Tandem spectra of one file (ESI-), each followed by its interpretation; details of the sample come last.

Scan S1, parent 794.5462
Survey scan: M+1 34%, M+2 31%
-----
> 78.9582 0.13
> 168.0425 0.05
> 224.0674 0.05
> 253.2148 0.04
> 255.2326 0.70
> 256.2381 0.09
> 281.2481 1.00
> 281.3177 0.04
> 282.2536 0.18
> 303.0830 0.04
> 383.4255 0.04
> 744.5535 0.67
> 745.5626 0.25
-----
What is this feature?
Best ion formula, uncertain: C42H82ClNO8P-. Elutes at 360 s. CE 40.

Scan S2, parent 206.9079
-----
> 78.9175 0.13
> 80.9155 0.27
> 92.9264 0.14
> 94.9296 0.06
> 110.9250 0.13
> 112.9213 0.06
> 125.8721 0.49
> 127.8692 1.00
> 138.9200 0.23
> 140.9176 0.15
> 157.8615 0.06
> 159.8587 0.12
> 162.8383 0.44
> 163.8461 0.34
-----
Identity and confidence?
Reads as inorganic or metal-containing ion. The spectrum may be mixed. Elutes at 359 s. CE 40.

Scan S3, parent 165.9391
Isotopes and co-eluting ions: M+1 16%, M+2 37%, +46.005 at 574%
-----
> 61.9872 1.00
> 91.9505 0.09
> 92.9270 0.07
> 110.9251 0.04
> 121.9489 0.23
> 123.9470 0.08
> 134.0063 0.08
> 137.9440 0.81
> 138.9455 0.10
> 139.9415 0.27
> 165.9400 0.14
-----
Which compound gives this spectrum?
Reads as inorganic or metal-containing ion. Elutes at 359 s. CE 40.

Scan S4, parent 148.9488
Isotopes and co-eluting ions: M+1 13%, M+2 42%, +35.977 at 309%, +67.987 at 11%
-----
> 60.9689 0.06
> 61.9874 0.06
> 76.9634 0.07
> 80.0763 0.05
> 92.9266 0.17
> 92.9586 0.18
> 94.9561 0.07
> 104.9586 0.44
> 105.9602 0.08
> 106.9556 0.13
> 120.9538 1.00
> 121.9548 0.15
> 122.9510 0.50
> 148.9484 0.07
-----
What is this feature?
Reads as inorganic or metal-containing ion. Elutes at 359 s. CE 40.

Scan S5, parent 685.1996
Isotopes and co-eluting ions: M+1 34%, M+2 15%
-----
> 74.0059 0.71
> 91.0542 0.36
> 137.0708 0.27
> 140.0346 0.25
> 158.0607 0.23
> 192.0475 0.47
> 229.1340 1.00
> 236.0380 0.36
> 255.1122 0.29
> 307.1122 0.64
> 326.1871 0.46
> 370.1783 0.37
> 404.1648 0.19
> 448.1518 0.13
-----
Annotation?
Best ion formula, uncertain: C32H37N4O9S2-. Elutes at 358 s. CE 40.
Annotated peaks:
  m/z 326.1871 C21H26O3-•
  m/z 192.0475 C10H10NOS-
  m/z 158.0607 C10H8NO-
  m/z 140.0346 C6H6NO3-
  m/z 137.0708 C7H9N2O-
  m/z 91.0542 C7H7-
  m/z 74.0059 C2H4NS-

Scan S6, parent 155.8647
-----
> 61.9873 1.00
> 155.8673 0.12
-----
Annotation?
Reads as inorganic or metal-containing ion. A better scan would help confirm this. The spectrum may be mixed. Elutes at 359 s. CE 40.

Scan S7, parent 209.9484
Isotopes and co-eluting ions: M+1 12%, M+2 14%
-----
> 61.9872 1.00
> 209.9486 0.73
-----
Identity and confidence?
Reads as inorganic or metal-containing ion. A better scan would help confirm this. Elutes at 359 s. CE 40.

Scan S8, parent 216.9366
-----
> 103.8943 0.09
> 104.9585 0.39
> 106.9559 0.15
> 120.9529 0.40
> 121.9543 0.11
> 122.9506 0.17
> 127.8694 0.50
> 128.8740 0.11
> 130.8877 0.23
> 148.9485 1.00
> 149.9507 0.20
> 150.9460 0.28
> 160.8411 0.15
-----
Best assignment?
Reads as inorganic or metal-containing ion. Elutes at 358 s. CE 40.

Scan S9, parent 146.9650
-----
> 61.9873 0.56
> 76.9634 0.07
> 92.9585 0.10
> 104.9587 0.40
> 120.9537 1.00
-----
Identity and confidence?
Reads as inorganic or metal-containing ion. Elutes at 359 s. CE 40.

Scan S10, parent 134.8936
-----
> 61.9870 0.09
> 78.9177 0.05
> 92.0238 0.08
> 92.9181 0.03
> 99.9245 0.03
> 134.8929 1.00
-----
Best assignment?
Reads as inorganic or metal-containing ion. The spectrum may be mixed. Elutes at 360 s. CE 40.

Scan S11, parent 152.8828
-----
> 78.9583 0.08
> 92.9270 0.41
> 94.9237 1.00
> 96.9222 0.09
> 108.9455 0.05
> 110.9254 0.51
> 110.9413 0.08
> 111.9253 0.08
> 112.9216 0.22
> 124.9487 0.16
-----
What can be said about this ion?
Reads as inorganic or metal-containing ion. Elutes at 359 s. CE 40.

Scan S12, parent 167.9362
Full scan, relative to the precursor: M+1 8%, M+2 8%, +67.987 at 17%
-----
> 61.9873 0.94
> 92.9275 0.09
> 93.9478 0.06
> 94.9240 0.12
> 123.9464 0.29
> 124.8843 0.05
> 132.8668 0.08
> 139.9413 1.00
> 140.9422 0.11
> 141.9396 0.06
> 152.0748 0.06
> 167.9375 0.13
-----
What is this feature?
Reads as inorganic or metal-containing ion. Elutes at 360 s. CE 40.

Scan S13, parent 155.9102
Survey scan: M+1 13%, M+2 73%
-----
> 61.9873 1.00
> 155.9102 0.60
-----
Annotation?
Reads as inorganic or metal-containing ion. Elutes at 360 s. CE 40.

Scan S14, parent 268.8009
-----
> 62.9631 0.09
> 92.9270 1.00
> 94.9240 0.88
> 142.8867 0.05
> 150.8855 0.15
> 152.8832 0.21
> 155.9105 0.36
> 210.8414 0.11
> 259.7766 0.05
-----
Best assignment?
Reads as inorganic or metal-containing ion. Elutes at 360 s. CE 40.

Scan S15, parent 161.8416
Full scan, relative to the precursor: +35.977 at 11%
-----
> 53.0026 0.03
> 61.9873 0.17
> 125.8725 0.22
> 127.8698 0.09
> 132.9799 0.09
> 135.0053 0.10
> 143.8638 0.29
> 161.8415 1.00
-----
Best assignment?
Reads as inorganic or metal-containing ion. Elutes at 359 s. CE 40.

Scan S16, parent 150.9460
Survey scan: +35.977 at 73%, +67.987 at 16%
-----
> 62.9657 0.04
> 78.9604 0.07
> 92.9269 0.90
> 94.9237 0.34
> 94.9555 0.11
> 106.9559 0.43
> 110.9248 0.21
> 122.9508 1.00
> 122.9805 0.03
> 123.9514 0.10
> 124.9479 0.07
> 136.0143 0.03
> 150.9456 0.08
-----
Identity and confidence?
Reads as inorganic or metal-containing ion. Elutes at 359 s. CE 40.

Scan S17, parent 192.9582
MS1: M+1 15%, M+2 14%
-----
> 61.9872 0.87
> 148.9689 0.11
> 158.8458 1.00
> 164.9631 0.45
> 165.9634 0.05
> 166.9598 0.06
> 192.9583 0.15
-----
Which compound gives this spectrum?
Reads as inorganic or metal-containing ion. Elutes at 359 s. CE 40.

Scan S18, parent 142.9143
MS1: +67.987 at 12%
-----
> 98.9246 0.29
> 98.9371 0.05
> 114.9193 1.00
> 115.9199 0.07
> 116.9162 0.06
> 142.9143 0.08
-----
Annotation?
Reads as inorganic or metal-containing ion. Elutes at 360 s. CE 40.

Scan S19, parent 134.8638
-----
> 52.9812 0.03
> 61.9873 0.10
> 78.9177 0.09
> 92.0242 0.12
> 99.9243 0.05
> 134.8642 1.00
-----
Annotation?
Reads as inorganic or metal-containing ion. The spectrum may be mixed. Elutes at 360 s. CE 40.

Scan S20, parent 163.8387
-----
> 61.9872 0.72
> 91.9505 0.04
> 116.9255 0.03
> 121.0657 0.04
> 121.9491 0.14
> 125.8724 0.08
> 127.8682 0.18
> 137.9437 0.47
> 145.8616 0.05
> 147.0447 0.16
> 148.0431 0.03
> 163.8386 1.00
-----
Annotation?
Reads as inorganic or metal-containing ion. Elutes at 358 s. CE 40.

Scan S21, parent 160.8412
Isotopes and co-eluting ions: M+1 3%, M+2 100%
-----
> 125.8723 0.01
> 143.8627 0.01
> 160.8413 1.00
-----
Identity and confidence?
Reads as inorganic or metal-containing ion. Elutes at 358 s. CE 40.

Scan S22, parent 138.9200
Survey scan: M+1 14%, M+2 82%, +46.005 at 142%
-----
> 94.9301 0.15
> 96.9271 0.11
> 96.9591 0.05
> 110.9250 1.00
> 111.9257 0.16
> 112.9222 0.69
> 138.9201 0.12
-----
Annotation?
Reads as inorganic or metal-containing ion. Elutes at 358 s. CE 40.

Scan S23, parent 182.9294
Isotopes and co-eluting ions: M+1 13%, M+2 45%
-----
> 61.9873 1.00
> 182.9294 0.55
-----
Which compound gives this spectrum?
Reads as inorganic or metal-containing ion. A better scan would help confirm this. Elutes at 358 s. CE 40.

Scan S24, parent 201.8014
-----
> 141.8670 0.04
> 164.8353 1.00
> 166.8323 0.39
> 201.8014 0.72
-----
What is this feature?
Reads as inorganic or metal-containing ion. Elutes at 360 s. CE 40.

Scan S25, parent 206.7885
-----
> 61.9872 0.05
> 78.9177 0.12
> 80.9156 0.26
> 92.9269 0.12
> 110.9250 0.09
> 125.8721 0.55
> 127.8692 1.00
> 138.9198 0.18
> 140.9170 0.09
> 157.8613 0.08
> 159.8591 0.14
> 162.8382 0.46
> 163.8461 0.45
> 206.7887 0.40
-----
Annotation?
Reads as inorganic or metal-containing ion. The spectrum may be mixed. Elutes at 360 s. CE 40.

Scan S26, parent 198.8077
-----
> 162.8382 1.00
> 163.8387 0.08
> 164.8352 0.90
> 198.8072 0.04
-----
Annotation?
Reads as inorganic or metal-containing ion. Elutes at 359 s. CE 40.

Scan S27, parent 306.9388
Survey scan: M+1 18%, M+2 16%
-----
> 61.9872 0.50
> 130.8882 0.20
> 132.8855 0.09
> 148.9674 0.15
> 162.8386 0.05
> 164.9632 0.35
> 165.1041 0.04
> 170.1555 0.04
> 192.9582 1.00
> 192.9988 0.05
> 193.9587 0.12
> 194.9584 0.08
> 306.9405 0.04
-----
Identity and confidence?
Reads as inorganic or metal-containing ion. Elutes at 360 s. CE 40.

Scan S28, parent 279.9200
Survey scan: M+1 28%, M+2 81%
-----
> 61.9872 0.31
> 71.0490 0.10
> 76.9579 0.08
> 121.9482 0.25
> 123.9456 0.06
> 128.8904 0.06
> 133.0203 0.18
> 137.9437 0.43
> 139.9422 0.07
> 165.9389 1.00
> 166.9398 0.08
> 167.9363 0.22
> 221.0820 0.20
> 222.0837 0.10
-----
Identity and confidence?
Reads as inorganic or metal-containing ion. Elutes at 358 s. CE 40.

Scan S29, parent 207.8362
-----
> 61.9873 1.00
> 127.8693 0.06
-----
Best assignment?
Reads as inorganic or metal-containing ion. Elutes at 358 s. CE 40.

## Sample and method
Organism or sample type: Homo sapiens
MS platform: Thermo Q Exactive HF-X Orbitrap
Sample metadata: material: gastric cancer cells; method: negative ion mode; strain: SNU-668 Erastin-resistant; genotype: non-targeting control shRNA; treatment: Control; chromatography: Reversed phase; ACQUITY UPLC HSS T3 (100 x 2.1 mm, 1.8 µm)
Data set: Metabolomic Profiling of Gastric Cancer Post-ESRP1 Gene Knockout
